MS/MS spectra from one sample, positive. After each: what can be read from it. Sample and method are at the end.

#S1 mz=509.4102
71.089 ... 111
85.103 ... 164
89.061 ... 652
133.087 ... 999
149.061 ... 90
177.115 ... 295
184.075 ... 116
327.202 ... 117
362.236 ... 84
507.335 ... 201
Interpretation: Likely formula C27H56O8 ([M+H]+, ion C27H57O8+). Class: Organooxygen compounds. A better scan would help confirm this. tR 442 s.
Chance of each structure for C27H56O8 [M+H]+: CCCCCCCCCCCCCOCCOCCOCCOCCOCCOCCOCCO: 10% | CC(C)CCCCCCCCCCOCCOCCOCCOCCOCCOCCOCCO: 8% | other: 82%
Assigned peaks: 327.202 C14H31O8+ | 149.061 C9H9O2+ | 85.103 C6H13+

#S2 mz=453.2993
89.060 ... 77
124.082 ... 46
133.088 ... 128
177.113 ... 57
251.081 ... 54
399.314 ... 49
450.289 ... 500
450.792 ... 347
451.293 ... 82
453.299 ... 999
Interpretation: Low-mass fragments fit 89.060 C4H9O2+. Often a marker: 89.060 (polyethylene glycol unit); isomers are possible. tR 444 s.

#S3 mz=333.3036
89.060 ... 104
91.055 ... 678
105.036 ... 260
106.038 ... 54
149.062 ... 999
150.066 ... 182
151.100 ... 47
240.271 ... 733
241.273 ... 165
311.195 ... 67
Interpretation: Ion formula probably C19H41O4+. A better scan would help confirm this. Some main peaks are unassigned, so the spectrum may be mixed. tR 445 s.

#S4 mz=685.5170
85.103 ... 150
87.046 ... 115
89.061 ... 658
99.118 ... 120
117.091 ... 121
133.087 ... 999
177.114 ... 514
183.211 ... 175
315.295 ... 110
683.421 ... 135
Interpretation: Likely formula C35H72O12 ([M+H]+, ion C35H73O12+). tR 447 s.
Chance of each structure for C35H72O12 [M+H]+: CCCCCCCCCCCCCOCCOCCOCCOCCOCCOCCOCCOCCOCCOCCOCCO: 42% | CC(C)CCCCCCCCCCOCCOCCOCCOCCOCCOCCOCCOCCOCCOCCOCCO: 5% | other: 53%
Assigned peaks: 183.211 C13H27+ | 177.114 C8H17O4+ | 133.087 C6H13O3+ | 117.091 C6H13O2+ | 99.118 C7H15+ | 89.061 C4H9O2+ | 87.046 C4H7O2+ | 85.103 C6H13+

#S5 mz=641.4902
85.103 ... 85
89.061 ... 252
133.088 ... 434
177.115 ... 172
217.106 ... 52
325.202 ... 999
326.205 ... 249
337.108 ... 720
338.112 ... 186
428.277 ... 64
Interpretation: Likely formula C33H68O11 ([M+H]+, ion C33H69O11+). A better scan would help confirm this. tR 448 s.
Chance of each structure for C33H68O11 [M+H]+: C13-Alcohol-10-ethoxylate, CCCCCCCCCCCCCOCCOCCOCCOCCOCCOCCOCCOCCOCCOCCO: 27% | other: 73%
Assigned peaks: 325.202 C18H29O5+ | 217.106 C10H17O5+ | 177.115 C8H17O4+ | 133.088 C6H13O3+ | 89.061 C4H9O2+ | 85.103 C6H13+

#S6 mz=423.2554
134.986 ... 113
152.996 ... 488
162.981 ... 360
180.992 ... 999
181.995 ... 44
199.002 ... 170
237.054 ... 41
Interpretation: Tentatively dibutyl 2-dibutoxyphosphorylbutanedioate, CCCCOC(=O)CC(C(=O)OCCCC)P(=O)(OCCCC)OCCCC (C20H39O7P, [M+H]+). A better scan would help confirm this. tR 451 s.
Chance of each structure for C20H39O7P [M+H]+: dibutyl 2-dibutoxyphosphorylbutanedioate, CCCCOC(=O)CC(C(=O)OCCCC)P(=O)(OCCCC)OCCCC: 53% | other: 47%
Assigned peaks: 237.054 C8H14O6P+ | 180.992 C4H6O6P+ | 162.981 C4H4O5P+ | 152.996 C3H6O5P+ | 134.986 C3H4O4P+

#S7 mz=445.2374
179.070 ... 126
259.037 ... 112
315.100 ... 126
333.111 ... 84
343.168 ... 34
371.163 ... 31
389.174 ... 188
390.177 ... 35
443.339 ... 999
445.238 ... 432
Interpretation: Ion formula probably C20H39NaO7P+. A better scan would help confirm this. tR 451 s.

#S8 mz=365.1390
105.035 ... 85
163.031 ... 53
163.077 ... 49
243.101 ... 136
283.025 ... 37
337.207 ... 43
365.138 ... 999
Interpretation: Ion formula probably C20H22NaO5+. A better scan would help confirm this. tR 459 s.
Assigned peaks: 365.138 C20H22NaO5+ (precursor) | 163.077 C10H11O2+ | 105.035 C7H5O+

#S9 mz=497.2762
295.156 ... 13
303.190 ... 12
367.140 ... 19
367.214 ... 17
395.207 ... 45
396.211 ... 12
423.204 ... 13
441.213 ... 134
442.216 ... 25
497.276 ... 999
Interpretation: Ion formula probably C24H42NaO9+. A better scan would help confirm this. tR 463 s.
Assigned peaks: 497.276 C24H42NaO9+ (precursor) | 441.213 C20H34NaO9+ (loss of C4H8) | 423.204 C20H32NaO8+ (loss of C4H10O) | 367.140 C16H24NaO8+

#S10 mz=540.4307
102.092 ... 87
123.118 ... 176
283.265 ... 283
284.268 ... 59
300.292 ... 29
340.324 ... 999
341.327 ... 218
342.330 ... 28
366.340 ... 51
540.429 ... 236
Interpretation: Likely formula C31H57NO6 ([M+H]+, ion C31H58NO6+). tR 465 s.
Chance of each structure for C31H57NO6 [M+H]+: CCCCCCCCCCCCCCCC(=O)OCCN1C(C)(C)CC(OC(=O)CCC(=O)O)CC1(C)C (in silico): 23% | other: 77%
Assigned peaks: 540.429 C31H58NO6+ (precursor) | 366.340 C23H44NO2+ | 340.324 C21H42NO2+ | 283.265 C18H35O2+ | 123.118 C9H15+ | 102.092 C5H12NO+

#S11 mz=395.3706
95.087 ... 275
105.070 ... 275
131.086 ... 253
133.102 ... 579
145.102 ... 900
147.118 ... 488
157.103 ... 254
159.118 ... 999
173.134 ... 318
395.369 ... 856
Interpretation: Ion formula probably C29H47+. tR 467 s.
Chance of each structure: Ikshusterol, CCC(CCC(C)C1CCC2C3C(O)C=C4CC(O)CCC4(C)C3CCC12C)C(C)C as [M+H-2H2O]+: 19% | Stigmast-4-ene-3,6-diol, CCC(CCC(C)C1CCC2C3CC(O)C4=CC(O)CCC4(C)C3CCC12C)C(C)C as [M+H-2H2O]+: 4% | CCC(CCC(C)C1CCC2C3C=CC4=CC=CCC4(C)C3CCC12C)C(C)C as [M+H]+: 4% | other: 73%
Assigned peaks: 395.369 C29H47+ (precursor) | 173.134 C13H17+ | 159.118 C12H15+ | 157.103 C12H13+ | 147.118 C11H15+ | 145.102 C11H13+ | 133.102 C10H13+ | 131.086 C10H11+ | 105.070 C8H9+ | 95.087 C7H11+

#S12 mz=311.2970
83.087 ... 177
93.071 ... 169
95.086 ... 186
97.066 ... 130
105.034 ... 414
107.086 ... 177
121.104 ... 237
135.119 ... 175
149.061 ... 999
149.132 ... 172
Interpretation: Ion formula probably C20H39O2+. This spectrum alone may not be enough to confirm it. tR 468 s.

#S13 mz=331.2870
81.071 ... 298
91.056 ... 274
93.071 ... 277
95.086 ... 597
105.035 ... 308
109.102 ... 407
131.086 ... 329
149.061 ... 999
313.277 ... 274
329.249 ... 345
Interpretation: Ion formula C19H39O4+; adduct and structure open. tR 477 s.
Assigned peaks: 313.277 C19H37O3+ (loss of H2O) | 131.086 C10H11+ | 109.102 C8H13+ | 95.086 C7H11+ | 93.071 C7H9+ | 91.056 C7H7+ | 81.071 C6H9+

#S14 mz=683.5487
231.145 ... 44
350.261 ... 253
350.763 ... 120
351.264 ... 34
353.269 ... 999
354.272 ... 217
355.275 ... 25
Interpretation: Ion formula C38H76NaO8+; adduct and structure open. A better scan would help confirm this. tR 478 s.

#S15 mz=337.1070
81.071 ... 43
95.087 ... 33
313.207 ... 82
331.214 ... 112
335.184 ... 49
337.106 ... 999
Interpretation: Ion formula C18H18NaO5+; adduct and structure open. Another ion of the same compound would help confirm this. tR 482 s.

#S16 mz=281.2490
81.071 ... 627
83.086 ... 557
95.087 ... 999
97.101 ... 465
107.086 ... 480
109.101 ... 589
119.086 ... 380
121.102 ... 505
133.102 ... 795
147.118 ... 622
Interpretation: Tentatively the lipid FA 18:1;O (C18H34O3, [M+H-H2O]+). tR 485 s.
Assigned peaks: 147.118 C11H15+ | 133.102 C10H13+ | 121.102 C9H13+ | 119.086 C9H11+ | 109.101 C8H13+ | 107.086 C8H11+ | 97.101 C7H13+ | 95.087 C7H11+ | 83.086 C6H11+ | 81.071 C6H9+

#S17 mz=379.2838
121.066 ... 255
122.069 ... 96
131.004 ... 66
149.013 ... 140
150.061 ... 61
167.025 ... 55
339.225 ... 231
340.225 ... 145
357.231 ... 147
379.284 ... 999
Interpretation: Ion formula probably C23H39O4+. A better scan would help confirm this. tR 487 s.

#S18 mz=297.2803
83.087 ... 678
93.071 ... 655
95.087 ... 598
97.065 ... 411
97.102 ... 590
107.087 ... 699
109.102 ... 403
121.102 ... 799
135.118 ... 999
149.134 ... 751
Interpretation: Likely formula C19H36O2 ([M+H]+, ion C19H37O2+). tR 490 s.
Assigned peaks: 149.134 C11H17+ | 135.118 C10H15+ | 121.102 C9H13+ | 109.102 C8H13+ | 107.087 C8H11+ | 97.102 C7H13+ | 97.065 C6H9O+ | 95.087 C7H11+ | 93.071 C7H9+ | 83.087 C6H11+

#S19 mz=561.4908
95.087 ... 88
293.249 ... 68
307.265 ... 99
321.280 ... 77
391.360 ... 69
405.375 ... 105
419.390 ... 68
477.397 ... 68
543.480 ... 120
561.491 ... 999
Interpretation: Ion formula probably C36H65O4+. tR 490 s.
Assigned peaks: 561.491 C36H65O4+ (precursor) | 543.480 C36H63O3+ (loss of H2O) | 477.397 C30H53O4+ (loss of C6H12) | 419.390 C28H51O2+ | 405.375 C27H49O2+ | 391.360 C26H47O2+ | 321.280 C21H37O2+ | 307.265 C20H35O2+ | 293.249 C19H33O2+ | 95.087 C7H11+

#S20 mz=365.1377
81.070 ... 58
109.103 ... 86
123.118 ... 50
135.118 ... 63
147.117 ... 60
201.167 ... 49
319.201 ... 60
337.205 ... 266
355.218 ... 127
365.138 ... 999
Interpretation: Ion formula probably C20H22NaO5+. A better scan would help confirm this. tR 491 s.

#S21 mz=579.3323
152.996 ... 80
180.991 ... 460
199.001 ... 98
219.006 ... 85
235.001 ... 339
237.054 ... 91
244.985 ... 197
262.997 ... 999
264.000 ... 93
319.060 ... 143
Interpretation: Likely formula C28H51O10P ([M+H]+, ion C28H52O10P+). A better scan would help confirm this. tR 494 s.
Chance of each structure for C28H51O10P [M+H]+: CCCCOC(=O)CC(C(=O)OCCCC)P(=O)(OCCCC)C(CC(=O)OCCCC)C(=O)OCCCC (in silico): 13% | other: 87%
Assigned peaks: 244.985 C8H6O7P+ | 199.001 C4H8O7P+ | 180.991 C4H6O6P+ | 152.996 C3H6O5P+

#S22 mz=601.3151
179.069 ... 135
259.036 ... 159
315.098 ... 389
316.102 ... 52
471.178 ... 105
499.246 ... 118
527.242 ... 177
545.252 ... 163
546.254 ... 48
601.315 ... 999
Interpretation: Likely formula C28H51O10P ([M+Na]+, ion C28H51NaO10P+). A better scan would help confirm this. tR 495 s.
Assigned peaks: 601.315 C28H51NaO10P+ (precursor) | 545.252 C24H43NaO10P+ (loss of C4H8) | 527.242 C24H41NaO9P+ (loss of C4H10O) | 471.178 C20H33NaO9P+ | 179.069 C8H12NaO3+

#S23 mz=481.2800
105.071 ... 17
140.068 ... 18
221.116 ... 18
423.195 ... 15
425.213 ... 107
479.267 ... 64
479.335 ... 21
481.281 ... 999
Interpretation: Ion formula probably C32H37N2O2+. A better scan would help confirm this. tR 496 s.

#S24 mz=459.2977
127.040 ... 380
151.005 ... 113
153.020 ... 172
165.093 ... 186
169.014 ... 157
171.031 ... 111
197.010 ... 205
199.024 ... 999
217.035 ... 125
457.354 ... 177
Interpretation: Likely formula C24H42O8 ([M+H]+, ion C24H43O8+). A better scan would help confirm this. tR 497 s.
Chance of each structure for C24H42O8 [M+H]+: tetrabutyl butane-1,2,3,4-tetracarboxylate, CCCCOC(=O)CC(C(=O)OCCCC)C(CC(=O)OCCCC)C(=O)OCCCC: 30% | tetrakis(2-methylpropyl) butane-1,2,3,4-tetracarboxylate, CC(C)COC(=O)CC(C(=O)OCC(C)C)C(CC(=O)OCC(C)C)C(=O)OCC(C)C: 10% | tetrabutan-2-yl butane-1,2,3,4-tetracarboxylate, CCC(C)OC(=O)CC(C(=O)OC(C)CC)C(CC(=O)OC(C)CC)C(=O)OC(C)CC: 4% | tetratert-butyl butane-1,2,3,4-tetracarboxylate, CC(C)(C)OC(=O)CC(C(=O)OC(C)(C)C)C(CC(=O)OC(C)(C)C)C(=O)OC(C)(C)C: 3% | other: 53%
Assigned peaks: 217.035 C8H9O7+ | 199.024 C8H7O6+ | 197.010 C8H5O6+ | 169.014 C7H5O5+ | 165.093 C10H13O2+ | 153.020 C7H5O4+ | 127.040 C6H7O3+

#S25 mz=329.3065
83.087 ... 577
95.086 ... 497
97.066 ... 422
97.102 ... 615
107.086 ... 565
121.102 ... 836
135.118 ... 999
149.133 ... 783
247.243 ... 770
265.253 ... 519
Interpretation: Tentatively ethyl 9-hydroxyoctadecanoate, CCCCCCCCCC(O)CCCCCCCC(=O)OCC or a related isomer (C20H40O3, [M+H]+). tR 508 s.
Chance of each structure for C20H40O3 [M+H]+: ethyl 18-hydroxyoctadecanoate, CCOC(=O)CCCCCCCCCCCCCCCCCO: 7% | ethyl 12-hydroxyoctadecanoate, CCCCCCC(O)CCCCCCCCCCC(=O)OCC: 5% | ethyl 10-hydroxyoctadecanoate, CCCCCCCCC(O)CCCCCCCCC(=O)OCC: 3% | ethyl 9-hydroxyoctadecanoate, CCCCCCCCCC(O)CCCCCCCC(=O)OCC: 3% | other: 82%
Assigned peaks: 265.253 C18H33O+ (loss of C2H8O2) | 247.243 C18H31+ (loss of C2H10O3) | 149.133 C11H17+ | 135.118 C10H15+ | 121.102 C9H13+ | 107.086 C8H11+ | 97.102 C7H13+ | 97.066 C6H9O+ | 95.086 C7H11+ | 83.087 C6H11+

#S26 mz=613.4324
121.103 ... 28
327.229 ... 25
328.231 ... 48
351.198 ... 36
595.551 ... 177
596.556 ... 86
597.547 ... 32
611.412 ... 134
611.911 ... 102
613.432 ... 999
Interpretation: Ion formula probably C32H62NaO9+. Another ion of the same compound would help confirm this. tR 512 s.

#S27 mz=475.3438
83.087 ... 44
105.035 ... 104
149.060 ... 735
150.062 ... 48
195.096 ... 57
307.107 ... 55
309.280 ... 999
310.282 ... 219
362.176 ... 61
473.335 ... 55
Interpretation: Tentatively 2-[2-[(Z)-octadec-9-enoyl]oxyethoxy]ethyl benzoate, CCCCCCCCC=CCCCCCCCC(=O)OCCOCCOC(=O)c1ccccc1 or a related isomer (C29H46O5, [M+H]+). tR 516 s.
Chance of each structure for C29H46O5 [M+H]+: 2-[2-[(Z)-octadec-9-enoyl]oxyethoxy]ethyl benzoate, CCCCCCCCC=CCCCCCCCC(=O)OCCOCCOC(=O)c1ccccc1: 42% | other: 58%
Assigned peaks: 309.280 C20H37O2+ | 149.060 C9H9O2+ | 105.035 C7H5O+ | 83.087 C6H11+

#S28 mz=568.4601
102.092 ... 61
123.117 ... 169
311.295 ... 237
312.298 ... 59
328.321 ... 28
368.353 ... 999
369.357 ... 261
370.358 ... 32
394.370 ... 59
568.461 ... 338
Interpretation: Likely formula C33H61NO6 ([M+H]+, ion C33H62NO6+). tR 519 s.
Chance of each structure for C33H61NO6 [M+H]+: CCCCCCCCCCCCCCCCCC(=O)OCCN1C(C)(C)CC(OC(=O)CCC(=O)O)CC1(C)C (in silico): 22% | other: 78%
Assigned peaks: 568.461 C33H62NO6+ (precursor) | 394.370 C25H48NO2+ | 368.353 C23H46NO2+ | 311.295 C20H39O2+ | 123.117 C9H15+ | 102.092 C5H12NO+

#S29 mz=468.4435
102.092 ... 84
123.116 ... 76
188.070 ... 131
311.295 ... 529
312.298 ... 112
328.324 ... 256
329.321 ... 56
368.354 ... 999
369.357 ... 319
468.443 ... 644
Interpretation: Tentatively CCCCCCCCCCCCCCCCCC(=O)OCCN1C(C)(C)CC(O)CC1(C)C or a related isomer (C29H57NO3, [M+H]+). Class: Fatty Acyls. tR 520 s.
Chance of each structure for C29H57NO3 [M+H]+: CCCCCCCCCCCCCCCCCC(=O)OCCN1C(C)(C)CC(O)CC1(C)C: 61% | other: 39%
Assigned peaks: 468.443 C29H58NO3+ (precursor) | 368.354 C23H46NO2+ | 328.324 C20H42NO2+ | 311.295 C20H39O2+ | 123.116 C9H15+ | 102.092 C5H12NO+

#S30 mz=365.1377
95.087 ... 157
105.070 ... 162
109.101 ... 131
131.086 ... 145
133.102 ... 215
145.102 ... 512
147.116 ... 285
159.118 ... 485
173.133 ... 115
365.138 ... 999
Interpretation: Ion formula probably C22H21O5+. tR 526 s.
Assigned peaks: 365.138 C22H21O5+ (precursor) | 159.118 C12H15+ | 147.116 C11H15+ | 145.102 C11H13+ | 133.102 C10H13+ | 131.086 C10H11+ | 109.101 C8H13+ | 105.070 C8H9+ | 95.087 C7H11+

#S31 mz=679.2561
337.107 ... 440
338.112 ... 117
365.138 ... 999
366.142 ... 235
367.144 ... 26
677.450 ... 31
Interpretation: Ranked ion formulas (unconfirmed): C40H39O10+, score 0.20. tR 528 s.

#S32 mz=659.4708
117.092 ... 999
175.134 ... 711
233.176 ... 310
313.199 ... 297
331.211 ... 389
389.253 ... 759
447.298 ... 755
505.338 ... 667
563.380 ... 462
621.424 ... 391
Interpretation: Unassigned. tR 530 s.

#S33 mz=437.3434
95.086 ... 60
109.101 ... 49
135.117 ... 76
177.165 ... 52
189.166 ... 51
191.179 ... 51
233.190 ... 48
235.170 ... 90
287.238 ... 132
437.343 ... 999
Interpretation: Ion formula C30H45O2+; adduct and structure open. A better scan would help confirm this. tR 536 s.
Chance of each structure for C30H44O2 [M+H]+: CC1CCC2(C)CCC3(C)C(=CC(=O)C4C5(C)C=CC(=O)C(C)(C)C5CCC43C)C2C1C (in silico): 5% | CC1(C)CCC2(C)CCC3(C)C(=CC(=O)C4C5(C)C=CC(=O)C(C)(C)C5CCC43C)C2C1 (in silico): 5% | other: 90%
Assigned peaks: 437.343 C30H45O2+ (precursor) | 287.238 C20H31O+ | 235.170 C15H23O2+ | 233.190 C16H25O+ | 191.179 C14H23+ | 189.166 C14H21+ | 177.165 C13H21+ | 135.117 C10H15+ | 109.101 C8H13+ | 95.086 C7H11+

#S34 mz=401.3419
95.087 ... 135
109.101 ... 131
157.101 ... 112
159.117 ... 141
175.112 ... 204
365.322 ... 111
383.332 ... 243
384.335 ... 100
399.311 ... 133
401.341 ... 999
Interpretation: Likely formula C27H44O2 ([M+H]+, ion C27H45O2+). A better scan would help confirm this. tR 537 s.
Chance of each structure for C27H44O2 [M+H]+: 7-Oxocholesterol, CC(C)CCCC(C)C1CCC2C3C(=O)C=C4CC(O)CCC4(C)C3CCC12C: 44% | CC(C)CCCC(C)C1CCC2C3C(=O)C=C4CCCC(O)C4(C)C3CCC12C: 5% | CCCCCCCCC1CCC2C3C(=O)C=C4CC(O)CCC4(C)C3CCC12C: 5% | Colestolone, CC(C)CCCC(C)C1CC(=O)C2=C3CCC4CC(O)CCC4(C)C3CCC21C: 4% | other: 42%
Assigned peaks: 401.341 C27H45O2+ (precursor) | 383.332 C27H43O+ (loss of H2O) | 365.322 C27H41+ (loss of 2 H2O) | 175.112 C12H15O+ | 159.117 C12H15+ | 157.101 C12H13+ | 109.101 C8H13+ | 95.087 C7H11+

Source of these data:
Sample origin: Homo sapiens
Instrument: maXis
Preparation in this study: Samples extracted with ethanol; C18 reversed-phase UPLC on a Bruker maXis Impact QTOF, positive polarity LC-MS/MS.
Clinical group: healthy late preterm infant
Method: C18 RP-UPLC maXis Impact positive mode
Material: feces
